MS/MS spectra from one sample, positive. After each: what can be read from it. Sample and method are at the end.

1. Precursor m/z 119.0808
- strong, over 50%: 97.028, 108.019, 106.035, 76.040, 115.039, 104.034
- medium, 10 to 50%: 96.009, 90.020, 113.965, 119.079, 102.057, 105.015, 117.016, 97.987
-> Ion formula probably C4H11N2O2+. Another ion of the same compound would help confirm this. Retention 1.4 min.

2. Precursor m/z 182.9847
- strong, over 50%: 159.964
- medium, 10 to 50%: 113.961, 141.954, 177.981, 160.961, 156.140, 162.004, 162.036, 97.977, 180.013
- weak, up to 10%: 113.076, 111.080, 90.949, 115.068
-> Likely inorganic or metal-containing ion. This scan alone may not settle the call. (p = 0.78). Retention 1.4 min.

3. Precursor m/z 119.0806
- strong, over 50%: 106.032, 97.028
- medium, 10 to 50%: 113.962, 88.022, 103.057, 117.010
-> Ion formula probably C4H11N2O2+. Another ion of the same compound would help confirm this. Retention 1.4 min.

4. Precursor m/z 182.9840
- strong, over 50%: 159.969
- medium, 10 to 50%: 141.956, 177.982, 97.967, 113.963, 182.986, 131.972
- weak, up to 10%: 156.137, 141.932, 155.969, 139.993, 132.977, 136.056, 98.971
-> Likely inorganic or metal-containing ion. (p = 0.80). Retention 1.5 min.

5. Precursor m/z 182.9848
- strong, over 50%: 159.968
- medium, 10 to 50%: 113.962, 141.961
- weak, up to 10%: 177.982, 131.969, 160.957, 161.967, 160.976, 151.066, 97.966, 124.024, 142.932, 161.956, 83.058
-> Likely inorganic or metal-containing ion. (p = 0.80). Retention 1.5 min.

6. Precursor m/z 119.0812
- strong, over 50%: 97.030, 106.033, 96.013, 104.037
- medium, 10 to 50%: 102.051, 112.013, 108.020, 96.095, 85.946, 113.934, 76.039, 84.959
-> Ion formula probably C4H11N2O2+. Retention 1.5 min.

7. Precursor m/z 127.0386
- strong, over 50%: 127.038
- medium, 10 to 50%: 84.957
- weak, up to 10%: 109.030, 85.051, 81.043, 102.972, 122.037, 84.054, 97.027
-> Ion formula probably C6H7O3+. Retention 1.5 min.

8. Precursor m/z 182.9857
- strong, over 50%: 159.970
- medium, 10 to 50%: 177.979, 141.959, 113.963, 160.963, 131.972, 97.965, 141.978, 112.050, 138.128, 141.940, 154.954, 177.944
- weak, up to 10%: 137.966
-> Likely inorganic or metal-containing ion. (p = 0.80). Retention 1.5 min.

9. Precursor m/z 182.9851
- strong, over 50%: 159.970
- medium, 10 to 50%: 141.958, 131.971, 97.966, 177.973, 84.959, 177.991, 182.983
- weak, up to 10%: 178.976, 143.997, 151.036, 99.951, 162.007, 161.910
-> Likely inorganic or metal-containing ion. This scan alone may not settle the call. (p = 0.78). Retention 1.5 min.

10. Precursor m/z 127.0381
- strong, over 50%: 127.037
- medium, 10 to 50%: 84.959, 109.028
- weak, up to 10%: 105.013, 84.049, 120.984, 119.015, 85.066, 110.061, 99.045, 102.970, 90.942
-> Ion formula probably C6H7O3+. Retention 1.6 min.

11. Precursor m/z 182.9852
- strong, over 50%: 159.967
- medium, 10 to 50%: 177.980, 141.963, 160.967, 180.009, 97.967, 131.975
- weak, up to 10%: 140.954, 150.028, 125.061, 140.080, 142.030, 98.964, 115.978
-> Likely inorganic or metal-containing ion. (p = 0.80). Retention 1.6 min.

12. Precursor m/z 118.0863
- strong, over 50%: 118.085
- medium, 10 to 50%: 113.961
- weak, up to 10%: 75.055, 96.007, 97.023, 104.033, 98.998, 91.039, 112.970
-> Ion formula probably C5H12NO2+. Retention 1.6 min.

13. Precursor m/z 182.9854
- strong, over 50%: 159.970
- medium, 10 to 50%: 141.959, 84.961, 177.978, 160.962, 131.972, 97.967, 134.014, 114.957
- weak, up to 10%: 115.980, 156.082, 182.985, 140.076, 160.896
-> Likely inorganic or metal-containing ion. This scan alone may not settle the call. (p = 0.78). Retention 1.6 min.

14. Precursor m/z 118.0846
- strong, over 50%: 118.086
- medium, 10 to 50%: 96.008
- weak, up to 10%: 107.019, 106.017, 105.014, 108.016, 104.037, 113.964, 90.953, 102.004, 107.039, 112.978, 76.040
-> No formula scored well. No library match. Retention 1.6 min.

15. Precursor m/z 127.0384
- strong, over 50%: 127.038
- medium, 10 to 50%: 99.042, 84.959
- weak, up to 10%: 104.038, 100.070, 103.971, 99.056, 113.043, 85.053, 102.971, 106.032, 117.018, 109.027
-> Ion formula probably C6H7O3+. This scan alone may not settle the call. Retention 1.6 min.

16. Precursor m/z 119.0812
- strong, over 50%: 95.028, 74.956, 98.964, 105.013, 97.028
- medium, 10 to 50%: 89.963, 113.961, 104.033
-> Ion formula probably C4H11N2O2+. Retention 1.6 min.

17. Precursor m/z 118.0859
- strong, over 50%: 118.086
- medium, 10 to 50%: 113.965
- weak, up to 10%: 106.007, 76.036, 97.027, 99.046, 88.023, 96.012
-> Ion formula probably C5H12NO2+. This scan alone may not settle the call. Retention 1.7 min.

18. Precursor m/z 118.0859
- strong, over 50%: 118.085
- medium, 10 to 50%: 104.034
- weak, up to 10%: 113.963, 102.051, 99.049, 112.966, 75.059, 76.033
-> Ion formula probably C5H12NO2+. Retention 1.7 min.

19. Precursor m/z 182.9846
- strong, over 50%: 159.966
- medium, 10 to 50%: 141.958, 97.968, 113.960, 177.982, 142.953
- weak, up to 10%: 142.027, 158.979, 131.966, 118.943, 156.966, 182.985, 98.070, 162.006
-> Likely inorganic or metal-containing ion. (p = 0.80). Retention 1.7 min.

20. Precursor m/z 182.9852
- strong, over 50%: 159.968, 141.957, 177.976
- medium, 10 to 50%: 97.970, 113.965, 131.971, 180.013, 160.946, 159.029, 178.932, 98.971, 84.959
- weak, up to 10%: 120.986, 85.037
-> Likely inorganic or metal-containing ion. (p = 0.80). Retention 1.7 min.

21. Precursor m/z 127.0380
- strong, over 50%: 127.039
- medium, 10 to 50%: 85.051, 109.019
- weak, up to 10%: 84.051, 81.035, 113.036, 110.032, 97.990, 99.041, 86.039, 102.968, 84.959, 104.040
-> Ion formula probably C6H7O3+. This scan alone may not settle the call. Retention 1.8 min.

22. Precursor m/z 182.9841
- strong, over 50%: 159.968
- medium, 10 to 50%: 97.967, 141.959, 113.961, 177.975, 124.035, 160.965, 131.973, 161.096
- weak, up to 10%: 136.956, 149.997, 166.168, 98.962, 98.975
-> Likely inorganic or metal-containing ion. (p = 0.80). Retention 1.8 min.

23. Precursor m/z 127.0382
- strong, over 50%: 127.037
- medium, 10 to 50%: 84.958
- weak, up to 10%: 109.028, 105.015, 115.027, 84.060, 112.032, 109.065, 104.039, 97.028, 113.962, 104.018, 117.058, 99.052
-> Neutral losses: H2O to 109.028, CH2O to 97.028. No formula scored well. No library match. Retention 1.8 min.

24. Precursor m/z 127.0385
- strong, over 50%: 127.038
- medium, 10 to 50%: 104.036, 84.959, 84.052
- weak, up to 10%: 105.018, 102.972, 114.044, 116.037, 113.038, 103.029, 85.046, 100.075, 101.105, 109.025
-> Ion formula probably C6H7O3+. This scan alone may not settle the call. Retention 1.8 min.

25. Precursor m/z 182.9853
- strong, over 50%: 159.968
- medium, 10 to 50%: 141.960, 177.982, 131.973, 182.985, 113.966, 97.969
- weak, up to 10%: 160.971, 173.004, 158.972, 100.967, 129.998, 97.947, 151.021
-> Likely inorganic or metal-containing ion. (p = 0.80). Retention 1.8 min.

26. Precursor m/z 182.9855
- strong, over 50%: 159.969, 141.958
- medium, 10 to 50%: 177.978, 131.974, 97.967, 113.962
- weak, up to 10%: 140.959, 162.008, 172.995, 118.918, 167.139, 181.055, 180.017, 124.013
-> Likely inorganic or metal-containing ion. (p = 0.80). Retention 1.9 min.

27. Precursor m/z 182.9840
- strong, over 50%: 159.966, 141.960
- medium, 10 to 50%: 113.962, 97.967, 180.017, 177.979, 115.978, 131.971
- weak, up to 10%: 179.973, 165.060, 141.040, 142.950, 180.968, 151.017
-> Likely inorganic or metal-containing ion. (p = 0.80). Retention 1.9 min.

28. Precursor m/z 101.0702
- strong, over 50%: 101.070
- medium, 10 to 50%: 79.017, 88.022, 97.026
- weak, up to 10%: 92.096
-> Likely formula C4H8N2O ([M+H]+, ion C4H9N2O+). Retention 1.9 min.

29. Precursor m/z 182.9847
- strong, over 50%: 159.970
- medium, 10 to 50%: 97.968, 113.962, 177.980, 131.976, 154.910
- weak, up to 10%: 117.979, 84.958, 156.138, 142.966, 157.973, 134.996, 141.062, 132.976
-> Likely inorganic or metal-containing ion. (p = 0.80). Retention 2.0 min.

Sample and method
Source: Homo sapiens
Mass spectrometer: maXis
This injection: a blank or control run
Sample metadata: clinical group: cystic fibrosis; material: sputum; extract: ethyl acetate and methanol; method: Bruker maXis Impact II, C18 reversed-phase LC-MS/MS
Project: Longitudinal CF Sputum Samples
